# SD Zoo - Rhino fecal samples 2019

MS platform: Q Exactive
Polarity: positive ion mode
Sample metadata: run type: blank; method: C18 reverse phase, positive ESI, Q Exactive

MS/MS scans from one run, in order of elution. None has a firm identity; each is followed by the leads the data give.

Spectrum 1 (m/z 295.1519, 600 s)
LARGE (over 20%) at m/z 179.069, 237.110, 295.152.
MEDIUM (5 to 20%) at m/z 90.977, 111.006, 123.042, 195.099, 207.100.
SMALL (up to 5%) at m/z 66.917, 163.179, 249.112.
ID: Ion C14H24NaO5+, likely [M+Na]+ of C14H24O5; structure open.
Fragment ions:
- 111.006 = C3H4NaO3+
- 123.042 = C5H8NaO2+
- 179.069 = C8H12NaO3+
- 195.099 = C9H16NaO3+
- 207.100 = C10H16NaO3+ (C4H8O2 lost)
- 237.110 = C11H18NaO4+ (C3H6O lost)
- 295.152 = C14H24NaO5+ (precursor)
Possible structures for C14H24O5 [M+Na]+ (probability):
- 0.05 CC(CC1COC(C)(C)O1)C1OC(C)(C)OC1C=O
- 0.05 CC=CC1OC(C)(C)OC1C(O)C1COC(C)(C)O1
- 0.90 other

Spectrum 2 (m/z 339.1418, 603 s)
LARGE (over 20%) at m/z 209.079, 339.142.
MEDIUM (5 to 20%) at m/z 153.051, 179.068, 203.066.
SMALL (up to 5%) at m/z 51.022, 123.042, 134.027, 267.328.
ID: Tentative composition C15H24NaO7+.
Fragment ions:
- 123.042 = C5H8NaO2+
- 179.068 = C8H12NaO3+
- 209.079 = C9H14NaO4+
- 339.142 = C15H24NaO7+ (precursor)

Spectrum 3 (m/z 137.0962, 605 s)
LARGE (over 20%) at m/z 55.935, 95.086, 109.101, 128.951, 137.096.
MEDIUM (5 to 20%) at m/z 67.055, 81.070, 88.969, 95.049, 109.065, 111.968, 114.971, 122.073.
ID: The ion is C9H13O+.
Fragment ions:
- 67.055 = C5H7+ (C4H6O lost)
- 81.070 = C6H9+ (C3H4O lost)
- 95.049 = C6H7O+ (C3H6 lost)
- 95.086 = C7H11+ (C2H2O lost)
- 109.065 = C7H9O+ (C2H4 lost)
- 109.101 = C8H13+ (CO lost)
- 122.073 = C8H10O+•
- 137.096 = C9H13O+ (precursor)

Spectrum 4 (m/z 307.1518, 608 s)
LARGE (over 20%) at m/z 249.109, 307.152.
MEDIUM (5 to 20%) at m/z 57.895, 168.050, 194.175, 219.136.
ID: Ion C15H24NaO5+, likely [M+Na]+ of C15H24O5; structure open.
Fragment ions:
- 219.136 = C12H20NaO2+ (C3H4O3 lost)
- 249.109 = C12H18NaO4+ (C3H6O lost)
- 307.152 = C15H24NaO5+ (precursor)

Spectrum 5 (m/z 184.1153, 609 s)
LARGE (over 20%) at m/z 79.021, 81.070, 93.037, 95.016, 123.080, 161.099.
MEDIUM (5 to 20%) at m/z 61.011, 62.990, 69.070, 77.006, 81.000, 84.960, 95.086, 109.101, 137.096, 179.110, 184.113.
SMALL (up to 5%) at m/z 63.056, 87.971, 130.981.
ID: Low-mass fragments fit 109.101 C8H13+, 95.086 C7H11+, 81.070 C6H9+, 69.070 C5H9+.

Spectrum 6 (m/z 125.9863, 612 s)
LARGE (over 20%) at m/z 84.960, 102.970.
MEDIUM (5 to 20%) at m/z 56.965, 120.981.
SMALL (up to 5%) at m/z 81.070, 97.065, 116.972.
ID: Probably not a sample metabolite as such: calcium adduct ion, CaC3H4NO2+.

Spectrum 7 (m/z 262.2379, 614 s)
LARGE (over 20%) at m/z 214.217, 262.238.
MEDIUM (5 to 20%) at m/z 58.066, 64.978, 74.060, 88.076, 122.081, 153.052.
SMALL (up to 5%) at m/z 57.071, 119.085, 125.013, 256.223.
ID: [M+H]+ of C14H31NO3; a weak lead is N,N-bis(2-hydroxyethyl)decan-1-amine oxide, CCCCCCCCCC[N+]([O-])(CCO)CCO or something close to it.
Fragment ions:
- 57.071 = C4H9+
- 58.066 = C3H8N+
- 74.060 = C3H8NO+
- 88.076 = C4H10NO+
- 122.081 = C4H12NO3+
- 214.217 = C13H28NO+ (CH4O2 lost)
- 262.238 = C14H32NO3+ (precursor)
Possible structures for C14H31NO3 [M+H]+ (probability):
- 0.61 N,N-bis(2-hydroxyethyl)decan-1-amine oxide, CCCCCCCCCC[N+]([O-])(CCO)CCO
- 0.39 other

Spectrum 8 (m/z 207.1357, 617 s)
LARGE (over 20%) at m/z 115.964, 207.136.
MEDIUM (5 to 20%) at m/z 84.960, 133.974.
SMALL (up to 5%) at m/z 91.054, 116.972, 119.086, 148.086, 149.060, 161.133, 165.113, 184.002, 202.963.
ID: No annotation.

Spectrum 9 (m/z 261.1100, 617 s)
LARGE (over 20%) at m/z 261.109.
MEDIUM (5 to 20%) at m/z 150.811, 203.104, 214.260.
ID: The ion is C13H18NaO4+.

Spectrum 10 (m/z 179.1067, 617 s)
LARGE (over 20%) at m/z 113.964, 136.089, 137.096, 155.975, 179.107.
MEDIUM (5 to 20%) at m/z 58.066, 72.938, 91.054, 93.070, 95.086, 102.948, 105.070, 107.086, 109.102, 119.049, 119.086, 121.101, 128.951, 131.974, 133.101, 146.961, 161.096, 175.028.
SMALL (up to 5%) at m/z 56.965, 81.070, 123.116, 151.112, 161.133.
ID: Ion C11H15O2+, likely [M+H]+ of C11H14O2; structure open.
Fragment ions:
- 81.070 = C6H9+ (C5H6O2 lost)
- 91.054 = C7H7+ (C4H8O2 lost)
- 93.070 = C7H9+ (C4H6O2 lost)
- 95.086 = C7H11+ (C4H4O2 lost)
- 105.070 = C8H9+ (C3H6O2 lost)
- 107.086 = C8H11+ (C3H4O2 lost)
- 109.102 = C8H13+ (C3H2O2 lost)
- 119.049 = C8H7O+ (C3H8O lost)
- 119.086 = C9H11+ (C2H4O2 lost)
- 121.101 = C9H13+ (C2H2O2 lost)
- 123.116 = C9H15+ (C2O2 lost)
- 133.101 = C10H13+ (CH2O2 lost)
- 136.089 = C9H12O+•
- 137.096 = C9H13O+ (C2H2O lost)
- 151.112 = C10H15O+ (CO lost)
- 161.096 = C11H13O+ (H2O lost)
- 179.107 = C11H15O2+ (precursor)

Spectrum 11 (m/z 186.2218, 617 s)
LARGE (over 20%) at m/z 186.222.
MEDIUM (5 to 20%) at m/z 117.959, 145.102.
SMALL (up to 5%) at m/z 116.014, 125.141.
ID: Tentative composition C12H28N+.

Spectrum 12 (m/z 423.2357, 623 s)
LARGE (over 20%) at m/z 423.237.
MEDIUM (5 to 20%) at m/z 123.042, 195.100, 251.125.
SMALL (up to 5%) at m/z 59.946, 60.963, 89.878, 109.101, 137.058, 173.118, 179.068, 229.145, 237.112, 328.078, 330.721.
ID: Tentative composition C21H36NaO7+.
Fragment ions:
- 109.101 = C8H13+
- 123.042 = C5H8NaO2+
- 137.058 = C6H10NaO2+
- 173.118 = C9H17O3+
- 179.068 = C8H12NaO3+
- 195.100 = C9H16NaO3+
- 237.112 = C13H17O4+
- 251.125 = C12H20NaO4+
- 423.237 = C21H36NaO7+ (precursor)

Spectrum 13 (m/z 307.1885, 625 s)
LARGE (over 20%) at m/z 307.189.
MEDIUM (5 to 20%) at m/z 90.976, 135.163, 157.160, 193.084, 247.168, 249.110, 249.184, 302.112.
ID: Tentative composition C16H28NaO4+.
Fragment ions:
- 193.084 = C9H14NaO3+
- 247.168 = C14H24NaO2+ (C2H4O2 lost)
- 249.110 = C12H18NaO4+ (C4H10 lost)
- 249.184 = C14H26NaO2+ (C2H2O2 lost)
- 307.189 = C16H28NaO4+ (precursor)

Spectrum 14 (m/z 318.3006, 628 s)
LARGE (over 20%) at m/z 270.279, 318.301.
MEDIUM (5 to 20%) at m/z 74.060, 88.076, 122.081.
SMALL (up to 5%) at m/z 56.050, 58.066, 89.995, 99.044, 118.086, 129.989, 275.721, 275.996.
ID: [M+H]+ of C18H39NO3; a weak lead is N,N-bis(2-hydroxyethyl)tetradecan-1-amine oxide, CCCCCCCCCCCCCC[N+]([O-])(CCO)CCO or something close to it.
Fragment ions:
- 56.050 = C3H6N+
- 58.066 = C3H8N+
- 74.060 = C3H8NO+
- 88.076 = C4H10NO+
- 99.044 = C5H7O2+
- 118.086 = C5H12NO2+
- 122.081 = C4H12NO3+
- 270.279 = C17H36NO+ (CH4O2 lost)
- 318.301 = C18H40NO3+ (precursor)
Possible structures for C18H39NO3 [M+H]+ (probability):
- 0.66 N,N-bis(2-hydroxyethyl)tetradecan-1-amine oxide, CCCCCCCCCCCCCC[N+]([O-])(CCO)CCO
- 0.34 other

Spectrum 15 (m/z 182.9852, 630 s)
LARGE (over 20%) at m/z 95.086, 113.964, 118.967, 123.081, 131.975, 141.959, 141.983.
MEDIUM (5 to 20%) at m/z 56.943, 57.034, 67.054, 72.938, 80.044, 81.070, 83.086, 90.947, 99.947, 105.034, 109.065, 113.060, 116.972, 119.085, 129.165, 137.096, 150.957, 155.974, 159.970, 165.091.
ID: Reads as inorganic or metal-containing ion.

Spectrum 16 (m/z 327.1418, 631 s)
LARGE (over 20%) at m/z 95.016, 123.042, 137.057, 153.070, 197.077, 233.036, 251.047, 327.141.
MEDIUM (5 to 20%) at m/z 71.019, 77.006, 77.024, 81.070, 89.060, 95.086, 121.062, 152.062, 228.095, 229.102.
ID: Tentative composition C14H24NaO7+. The call may need more than this one scan.

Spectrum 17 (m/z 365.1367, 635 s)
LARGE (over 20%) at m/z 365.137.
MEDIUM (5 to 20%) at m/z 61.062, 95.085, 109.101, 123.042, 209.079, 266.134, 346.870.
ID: Tentative composition C20H22NaO5+.
Fragment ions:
- 95.085 = C7H11+
- 109.101 = C8H13+
- 123.042 = C5H8NaO2+
- 209.079 = C9H14NaO4+
- 365.137 = C20H22NaO5+ (precursor)
Possible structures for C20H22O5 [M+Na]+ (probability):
- 0.20 Phaseollidin, CC(C)(O)CCc1c(O)ccc2c1OC1c3ccc(O)cc3OCC21
- 0.80 other

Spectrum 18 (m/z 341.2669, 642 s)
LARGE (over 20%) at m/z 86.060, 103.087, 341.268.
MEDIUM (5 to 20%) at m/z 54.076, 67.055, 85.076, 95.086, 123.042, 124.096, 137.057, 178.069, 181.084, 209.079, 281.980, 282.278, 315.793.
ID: Low-mass fragments fit 103.087 C4H11N2O+, 95.086 C7H11+, 86.060 C4H8NO+, 85.076 C4H9N2+, 67.055 C5H7+.

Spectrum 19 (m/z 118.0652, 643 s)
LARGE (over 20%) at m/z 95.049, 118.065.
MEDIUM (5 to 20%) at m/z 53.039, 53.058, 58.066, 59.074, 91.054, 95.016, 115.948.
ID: The ion is C8H8N+.
